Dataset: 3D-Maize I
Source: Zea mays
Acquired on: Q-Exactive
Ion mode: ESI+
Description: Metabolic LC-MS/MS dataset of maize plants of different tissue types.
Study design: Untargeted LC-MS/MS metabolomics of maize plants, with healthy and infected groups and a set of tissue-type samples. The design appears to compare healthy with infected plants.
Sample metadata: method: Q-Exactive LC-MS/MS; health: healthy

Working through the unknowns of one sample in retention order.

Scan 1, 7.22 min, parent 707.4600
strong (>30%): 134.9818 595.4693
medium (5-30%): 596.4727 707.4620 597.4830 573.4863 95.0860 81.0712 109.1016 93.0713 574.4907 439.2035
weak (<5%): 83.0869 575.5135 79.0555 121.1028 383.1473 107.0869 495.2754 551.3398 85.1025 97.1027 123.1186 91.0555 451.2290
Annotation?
Ion formula probably C38H69NaO8P+. This scan alone may not settle the call. Confidence 0.67.
Ranked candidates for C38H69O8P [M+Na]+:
- CCC=CCC=CCC=CCCCCCCCC(=O)OC(COC(=O)CCCCCCCCCCCCCCC)COP(=O)(O)OC 14%
- CCC=CCC=CCC=CCCCCCCCCCC(=O)OC(COC(=O)CCCCCCCCCCCCC)COP(=O)(O)OC 8%
- CCCCC=CCC=CCCCCCCCC(=O)OC(COC(=O)CCCCCCCC=CCCCCCCC)COP(=O)(O)OC 3%
- none of these 75%
Peak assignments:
- 707.4620 = C38H69NaO8P+ (precursor)
- 573.4863 = C35H66NaO4+
- 134.9818 = CH5NaO4P+
- 109.1016 = C8H13+
- 95.0860 = C7H11+

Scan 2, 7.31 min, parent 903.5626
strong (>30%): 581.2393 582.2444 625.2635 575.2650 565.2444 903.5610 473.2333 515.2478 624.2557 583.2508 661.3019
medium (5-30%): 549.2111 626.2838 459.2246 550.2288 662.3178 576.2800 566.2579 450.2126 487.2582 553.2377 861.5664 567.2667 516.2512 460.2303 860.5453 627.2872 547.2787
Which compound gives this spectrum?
Ion formula probably C55H75N4O7+. This spectrum alone may not be enough to confirm it. Confidence 0.64.
Peak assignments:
- 903.5610 = C55H75N4O7+ (precursor)
- 861.5664 = C54H75N3O6+•
- 661.3019 = C39H41N4O6+
- 581.2393 = C33H33N4O6+
- 566.2579 = C35H36NO6+
- 565.2444 = C33H33N4O5+
- 459.2246 = C23H31N4O6+
- 450.2126 = C21H30N4O7+•

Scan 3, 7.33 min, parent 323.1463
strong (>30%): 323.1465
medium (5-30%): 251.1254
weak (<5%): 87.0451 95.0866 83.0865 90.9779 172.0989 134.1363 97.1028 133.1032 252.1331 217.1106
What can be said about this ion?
C15H24NaO6+; most likely C15H24O6 as [M+Na]+. No structure assigned. Confidence 0.70.
Ranked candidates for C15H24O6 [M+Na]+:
- 2-[2-(2-prop-2-enoyloxypropoxy)propoxy]propyl prop-2-enoate, C=CC(=O)OCC(C)OCC(C)OCC(C)OC(=O)C=C 17%
- 3-[3-(3-prop-2-enoyloxypropoxy)propoxy]propyl prop-2-enoate, C=CC(=O)OCCCOCCCOCCCOC(=O)C=C 5%
- C=CC(=O)OCCOC(=O)CCCCCCCCC(=O)O (in silico) 5%
- 8-oxo-8-(4-prop-2-enoyloxybutoxy)octanoic acid, C=CC(=O)OCCCCOC(=O)CCCCCCC(=O)O 4%
- C=CC(=O)OC(C)COCC(C)OCC(C)OC(=O)C=C 4%
- none of these 65%
Peak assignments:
- 323.1465 = C15H24NaO6+ (precursor)
- 251.1254 = C12H20NaO4+ (loss of C3H4O2)
- 95.0866 = C7H11+
- 87.0451 = C4H7O2+
- 83.0865 = C6H11+

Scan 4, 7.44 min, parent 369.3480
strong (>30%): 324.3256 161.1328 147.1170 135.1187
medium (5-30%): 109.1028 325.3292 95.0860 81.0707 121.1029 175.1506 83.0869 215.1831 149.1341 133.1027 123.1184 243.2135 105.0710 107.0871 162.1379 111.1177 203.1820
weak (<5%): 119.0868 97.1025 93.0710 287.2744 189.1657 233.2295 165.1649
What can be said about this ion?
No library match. No formula scored well. Fragments with one fitting formula: 161.1328 C12H17+, 147.1170 C11H15+, 111.1177 C8H15+, 95.0860 C7H11+, 81.0707 C6H9+.

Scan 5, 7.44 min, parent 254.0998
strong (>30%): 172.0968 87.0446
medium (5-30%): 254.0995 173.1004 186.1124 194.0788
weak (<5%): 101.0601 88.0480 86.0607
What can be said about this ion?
[M+Na]+ of C10H17NO5; best candidate, uncertain: 2-[acetyl(2-acetyloxyethyl)amino]ethyl acetate, CC(=O)OCCN(CCOC(C)=O)C(C)=O. Likely class: Carboxylic acids and derivatives. Confidence 0.65.
Ranked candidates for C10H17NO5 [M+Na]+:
- 2-[acetyl(2-acetyloxyethyl)amino]ethyl acetate, CC(=O)OCCN(CCOC(C)=O)C(C)=O 65%
- none of these 35%
Peak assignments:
- 254.0995 = C10H17NNaO5+ (precursor)
- 194.0788 = C8H13NNaO3+ (loss of C2H4O2)
- 186.1124 = C9H16NO3+ (loss of CHNaO2)
- 172.0968 = C8H14NO3+ (loss of C2H3NaO2)
- 101.0601 = C5H9O2+
- 87.0446 = C4H7O2+

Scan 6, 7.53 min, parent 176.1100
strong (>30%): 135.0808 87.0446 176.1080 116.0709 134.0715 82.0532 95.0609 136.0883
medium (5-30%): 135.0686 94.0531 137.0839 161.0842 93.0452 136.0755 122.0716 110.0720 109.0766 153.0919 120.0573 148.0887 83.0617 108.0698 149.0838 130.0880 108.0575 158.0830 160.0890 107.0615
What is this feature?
Ion formula probably C11H14NO+.

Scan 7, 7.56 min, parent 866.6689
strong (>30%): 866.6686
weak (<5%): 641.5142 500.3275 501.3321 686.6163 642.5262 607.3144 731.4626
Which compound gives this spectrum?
Ion formula probably C48H93NNaO10+.

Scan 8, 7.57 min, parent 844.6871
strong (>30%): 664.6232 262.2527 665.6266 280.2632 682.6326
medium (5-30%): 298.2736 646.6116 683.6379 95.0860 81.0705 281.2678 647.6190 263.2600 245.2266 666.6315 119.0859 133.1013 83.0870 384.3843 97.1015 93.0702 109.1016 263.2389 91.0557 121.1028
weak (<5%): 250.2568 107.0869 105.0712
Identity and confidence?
A weak lead: HexCer 42:1;O4, C48H93NO10, [M+H]+. Confidence 0.61.
Peak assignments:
- 683.6379 = C46H83O3+
- 665.6266 = C46H81O2+
- 664.6232 = C42H82NO4+
- 384.3843 = C24H50NO2+
- 280.2632 = C18H34NO+
- 263.2389 = C18H31O+
- 262.2527 = C18H32N+
- 245.2266 = C18H29+
- 133.1013 = C10H13+
- 119.0859 = C9H11+
- 109.1016 = C8H13+
- 97.1015 = C7H13+
- 95.0860 = C7H11+
- 93.0702 = C7H9+
- 81.0705 = C6H9+

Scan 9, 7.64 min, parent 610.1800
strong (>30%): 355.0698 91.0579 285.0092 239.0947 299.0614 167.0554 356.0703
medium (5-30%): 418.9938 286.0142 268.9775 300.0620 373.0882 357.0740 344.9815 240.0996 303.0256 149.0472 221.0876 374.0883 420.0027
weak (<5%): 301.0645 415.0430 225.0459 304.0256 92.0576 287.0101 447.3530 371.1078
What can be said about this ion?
Reads as siloxane background ion. Confidence 0.95.

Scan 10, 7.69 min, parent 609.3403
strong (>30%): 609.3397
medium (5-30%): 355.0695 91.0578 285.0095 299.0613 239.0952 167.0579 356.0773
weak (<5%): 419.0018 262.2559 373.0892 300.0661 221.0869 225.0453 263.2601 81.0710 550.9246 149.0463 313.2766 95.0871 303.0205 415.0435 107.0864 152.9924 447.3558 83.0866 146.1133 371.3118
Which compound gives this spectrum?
Reads as siloxane background ion. Confidence 0.95.

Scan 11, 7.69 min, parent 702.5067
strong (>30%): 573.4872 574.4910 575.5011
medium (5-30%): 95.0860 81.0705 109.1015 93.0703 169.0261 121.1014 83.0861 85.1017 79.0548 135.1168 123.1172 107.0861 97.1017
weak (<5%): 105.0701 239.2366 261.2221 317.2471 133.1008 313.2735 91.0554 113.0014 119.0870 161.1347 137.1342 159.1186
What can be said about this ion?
Ion formula probably C38H73NO8P+. Confidence 0.68.
Ranked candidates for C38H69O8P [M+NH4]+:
- CCC=CCC=CCC=CCCCCCCCC(=O)OC(COC(=O)CCCCCCCCCCCCCCC)COP(=O)(O)OC 13%
- none of these 87%
Peak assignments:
- 573.4872 = C37H65O4+
- 261.2221 = C18H29O+
- 169.0261 = C4H10O5P+
- 135.1168 = C10H15+
- 123.1172 = C9H15+
- 121.1014 = C9H13+
- 109.1015 = C8H13+
- 107.0861 = C8H11+
- 105.0701 = C8H9+
- 97.1017 = C7H13+
- 95.0860 = C7H11+
- 93.0703 = C7H9+
- 85.1017 = C6H13+
- 83.0861 = C6H11+
- 81.0705 = C6H9+
- 79.0548 = C6H7+

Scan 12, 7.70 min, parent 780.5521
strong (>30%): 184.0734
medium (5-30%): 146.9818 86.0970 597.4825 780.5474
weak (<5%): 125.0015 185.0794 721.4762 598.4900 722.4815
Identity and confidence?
Probably PC 36:5, C44H78NO8P, as [M+H]+. Confidence 0.82.
Peak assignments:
- 780.5474 = C44H79NO8P+ (precursor)
- 184.0734 = C5H15NO4P+
- 86.0970 = C5H12N+

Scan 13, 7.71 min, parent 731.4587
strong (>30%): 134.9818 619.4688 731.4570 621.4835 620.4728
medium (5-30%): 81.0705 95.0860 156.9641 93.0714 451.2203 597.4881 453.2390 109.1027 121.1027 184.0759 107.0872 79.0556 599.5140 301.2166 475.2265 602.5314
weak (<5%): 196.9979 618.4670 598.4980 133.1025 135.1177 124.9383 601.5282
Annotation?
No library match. No formula scored well. Fragments with one fitting formula: 95.0860 C7H11+, 81.0705 C6H9+.

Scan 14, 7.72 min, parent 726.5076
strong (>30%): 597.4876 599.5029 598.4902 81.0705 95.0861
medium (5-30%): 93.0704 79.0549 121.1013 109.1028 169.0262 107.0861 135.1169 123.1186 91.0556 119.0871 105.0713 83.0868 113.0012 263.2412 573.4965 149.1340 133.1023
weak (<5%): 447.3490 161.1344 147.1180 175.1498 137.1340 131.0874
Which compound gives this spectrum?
The ion is C40H73NO8P+. Likely class: Glycerophospholipids. Confidence 0.98.
Peak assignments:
- 599.5029 = C39H67O4+
- 447.3490 = C28H47O4+
- 169.0262 = C4H10O5P+
- 135.1169 = C10H15+
- 133.1023 = C10H13+
- 121.1013 = C9H13+
- 107.0861 = C8H11+
- 95.0861 = C7H11+
- 93.0704 = C7H9+
- 81.0705 = C6H9+
- 79.0549 = C6H7+

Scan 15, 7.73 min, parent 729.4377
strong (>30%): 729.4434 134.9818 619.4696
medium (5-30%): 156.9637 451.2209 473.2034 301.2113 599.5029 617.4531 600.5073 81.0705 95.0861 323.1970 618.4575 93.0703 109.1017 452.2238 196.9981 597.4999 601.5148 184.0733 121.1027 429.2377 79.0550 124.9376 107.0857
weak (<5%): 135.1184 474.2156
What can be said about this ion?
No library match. No formula scored well. Fragments with one fitting formula: 109.1017 C8H13+, 107.0857 C8H11+, 95.0861 C7H11+, 93.0703 C7H9+, 81.0705 C6H9+, 79.0550 C6H7+.
